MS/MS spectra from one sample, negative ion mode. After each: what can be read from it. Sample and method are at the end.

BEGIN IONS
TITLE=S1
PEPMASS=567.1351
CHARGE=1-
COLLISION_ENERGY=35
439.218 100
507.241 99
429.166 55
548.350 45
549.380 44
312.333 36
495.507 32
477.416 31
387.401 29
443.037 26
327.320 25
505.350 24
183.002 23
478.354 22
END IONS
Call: Best ion formula, uncertain: C25H27O15-. This ion alone may not settle the call. Much of the strong signal is not assigned to this ion. Retention time: 42.1 min.

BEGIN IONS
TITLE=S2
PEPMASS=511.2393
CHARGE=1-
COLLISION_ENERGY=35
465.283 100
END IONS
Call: The ion is C22H39O13-. This scan alone may not settle the call. Much of the strong signal is not assigned to this ion. Retention time: 42.1 min.

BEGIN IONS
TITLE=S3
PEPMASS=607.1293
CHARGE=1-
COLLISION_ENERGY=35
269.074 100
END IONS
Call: Best ion formula, uncertain: C27H27O16-. This scan alone may not settle the call. Much of the strong signal is not assigned to this ion. Retention time: 42.2 min.

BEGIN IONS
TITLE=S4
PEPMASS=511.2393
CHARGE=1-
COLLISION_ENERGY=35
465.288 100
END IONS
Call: The ion is C22H39O13-. This scan alone may not settle the call. Much of the strong signal is not assigned to this ion. Retention time: 42.2 min.

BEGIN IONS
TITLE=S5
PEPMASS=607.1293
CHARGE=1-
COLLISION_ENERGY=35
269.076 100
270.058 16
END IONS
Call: Best ion formula, uncertain: C27H27O16-. This scan alone may not settle the call. Much of the strong signal is not assigned to this ion. Retention time: 42.2 min.

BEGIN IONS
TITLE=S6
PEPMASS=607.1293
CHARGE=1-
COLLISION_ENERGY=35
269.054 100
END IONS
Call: Best ion formula, uncertain: C27H27O16-. This scan alone may not settle the call. Retention time: 42.2 min.

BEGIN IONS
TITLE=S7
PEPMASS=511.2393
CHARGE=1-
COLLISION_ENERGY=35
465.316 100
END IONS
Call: The ion is C22H39O13-. This scan alone may not settle the call. Much of the strong signal is not assigned to this ion. Retention time: 42.2 min.

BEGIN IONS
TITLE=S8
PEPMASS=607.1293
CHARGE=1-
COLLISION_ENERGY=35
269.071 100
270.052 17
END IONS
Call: Best ion formula, uncertain: C27H27O16-. This scan alone may not settle the call. Much of the strong signal is not assigned to this ion. Retention time: 42.2 min.

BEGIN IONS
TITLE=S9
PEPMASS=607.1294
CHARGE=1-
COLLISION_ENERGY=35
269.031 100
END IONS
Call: Best ion formula, uncertain: C25H26F3O14-. This ion alone may not settle the call. (p = 0.89). Retention time: 42.2 min.

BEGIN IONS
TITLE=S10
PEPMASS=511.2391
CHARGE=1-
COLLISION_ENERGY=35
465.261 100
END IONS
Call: The ion is C22H39O13-. This scan alone may not settle the call. Much of the strong signal is not assigned to this ion. Retention time: 42.2 min.

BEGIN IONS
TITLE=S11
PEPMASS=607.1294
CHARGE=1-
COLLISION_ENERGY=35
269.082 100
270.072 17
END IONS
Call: Best ion formula, uncertain: C27H27O16-. This scan alone may not settle the call. (p = 0.88). Retention time: 42.2 min.

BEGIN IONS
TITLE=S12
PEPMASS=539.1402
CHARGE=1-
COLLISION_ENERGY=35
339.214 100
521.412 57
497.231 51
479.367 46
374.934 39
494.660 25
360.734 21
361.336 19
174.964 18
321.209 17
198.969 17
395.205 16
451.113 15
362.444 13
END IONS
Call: Best ion formula, uncertain: C24H27O14-. This ion alone may not settle the call. Much of the strong signal is not assigned to this ion. Retention time: 42.3 min.

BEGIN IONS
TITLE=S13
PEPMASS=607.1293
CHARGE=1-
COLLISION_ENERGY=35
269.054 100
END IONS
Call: Best ion formula, uncertain: C27H27O16-. This scan alone may not settle the call. Much of the strong signal is not assigned to this ion. Retention time: 42.3 min.

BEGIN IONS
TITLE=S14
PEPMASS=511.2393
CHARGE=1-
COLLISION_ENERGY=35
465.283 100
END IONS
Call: The ion is C22H39O13-. This scan alone may not settle the call. Much of the strong signal is not assigned to this ion. Retention time: 42.3 min.

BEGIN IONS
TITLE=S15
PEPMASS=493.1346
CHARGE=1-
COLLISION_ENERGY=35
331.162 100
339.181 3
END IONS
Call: Best ion formula, uncertain: C23H25O12-. This scan alone may not settle the call. Much of the strong signal is not assigned to this ion. Retention time: 42.4 min.

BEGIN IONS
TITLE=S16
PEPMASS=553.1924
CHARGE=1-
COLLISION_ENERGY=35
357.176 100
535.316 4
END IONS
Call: Best ion formula, uncertain: C26H33O13-. Retention time: 42.4 min.

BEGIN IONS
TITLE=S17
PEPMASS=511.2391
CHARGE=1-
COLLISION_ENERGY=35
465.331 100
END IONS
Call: The ion is C22H39O13-. This scan alone may not settle the call. Much of the strong signal is not assigned to this ion. Retention time: 42.5 min.

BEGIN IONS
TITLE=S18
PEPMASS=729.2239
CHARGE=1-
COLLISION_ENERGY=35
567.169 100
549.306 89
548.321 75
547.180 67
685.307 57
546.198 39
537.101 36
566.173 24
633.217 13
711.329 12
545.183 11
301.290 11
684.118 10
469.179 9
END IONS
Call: Best ion formula, uncertain: C32H41O19-. Much of the strong signal is not assigned to this ion. Retention time: 42.6 min.

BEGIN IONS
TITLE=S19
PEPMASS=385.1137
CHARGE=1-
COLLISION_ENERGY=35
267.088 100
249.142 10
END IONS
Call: Best ion formula, uncertain: C17H21O10-. This scan alone may not settle the call. (p = 0.86). Retention time: 42.6 min.

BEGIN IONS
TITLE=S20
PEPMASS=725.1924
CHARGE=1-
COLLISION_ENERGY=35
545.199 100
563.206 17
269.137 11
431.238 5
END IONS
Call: Tentative formulas, best first: C26H38N4O18P-, score 0.11. Retention time: 42.7 min.

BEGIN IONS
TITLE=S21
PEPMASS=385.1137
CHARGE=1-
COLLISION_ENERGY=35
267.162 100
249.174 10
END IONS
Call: Best ion formula, uncertain: C17H21O10-. This scan alone may not settle the call. Much of the strong signal is not assigned to this ion. Retention time: 42.7 min.

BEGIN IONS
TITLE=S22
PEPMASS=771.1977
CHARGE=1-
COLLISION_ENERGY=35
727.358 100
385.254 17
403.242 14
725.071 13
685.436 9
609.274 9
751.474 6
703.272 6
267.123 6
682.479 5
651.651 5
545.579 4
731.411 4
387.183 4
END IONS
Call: Best ion formula, uncertain: C33H39O21-. Much of the strong signal is not assigned to this ion. Retention time: 42.7 min.

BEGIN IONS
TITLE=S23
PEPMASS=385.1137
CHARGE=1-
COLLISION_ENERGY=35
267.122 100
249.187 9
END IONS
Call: Best ion formula, uncertain: C17H21O10-. This scan alone may not settle the call. Retention time: 42.7 min.

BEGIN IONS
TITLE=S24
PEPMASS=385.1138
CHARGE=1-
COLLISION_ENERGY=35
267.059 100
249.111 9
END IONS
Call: Best ion formula, uncertain: C17H21O10-. This scan alone may not settle the call. Much of the strong signal is not assigned to this ion. Retention time: 42.7 min.

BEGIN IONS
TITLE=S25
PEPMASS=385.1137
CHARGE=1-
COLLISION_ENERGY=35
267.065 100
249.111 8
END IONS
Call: Best ion formula, uncertain: C17H21O10-. This scan alone may not settle the call. Retention time: 42.8 min.

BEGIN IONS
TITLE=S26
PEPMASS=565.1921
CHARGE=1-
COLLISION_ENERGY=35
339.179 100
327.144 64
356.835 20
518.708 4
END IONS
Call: Best ion formula, uncertain: C27H33O13-. This scan alone may not settle the call. Retention time: 42.9 min.

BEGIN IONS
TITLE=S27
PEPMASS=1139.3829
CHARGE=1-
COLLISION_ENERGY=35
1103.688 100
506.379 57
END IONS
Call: Best ion formula, uncertain: C52H67O28-. This scan alone may not settle the call. Much of the strong signal is not assigned to this ion. Retention time: 43.0 min.

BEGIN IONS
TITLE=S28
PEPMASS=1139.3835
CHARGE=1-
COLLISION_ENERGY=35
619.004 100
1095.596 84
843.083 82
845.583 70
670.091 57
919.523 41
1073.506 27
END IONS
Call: Best ion formula, uncertain: C52H67O28-. This scan alone may not settle the call. Much of the strong signal is not assigned to this ion. Retention time: 43.0 min.

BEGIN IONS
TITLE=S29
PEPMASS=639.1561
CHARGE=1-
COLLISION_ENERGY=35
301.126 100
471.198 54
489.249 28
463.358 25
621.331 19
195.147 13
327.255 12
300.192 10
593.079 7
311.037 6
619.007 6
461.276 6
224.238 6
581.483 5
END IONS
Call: Best ion formula, uncertain: C28H31O17-. This scan alone may not settle the call. Retention time: 43.3 min.

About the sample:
Listed for the study as a whole: Petroselinum crispum, blank sample
MS platform: LTQ-FT (Thermo Fisher Scientific)
Run details: treatment: cultivation shelf grown; organism: Petroselinum crispum; tissue: root; cultivar: Paramount
Study: LC-MS analysis of parsley
Repository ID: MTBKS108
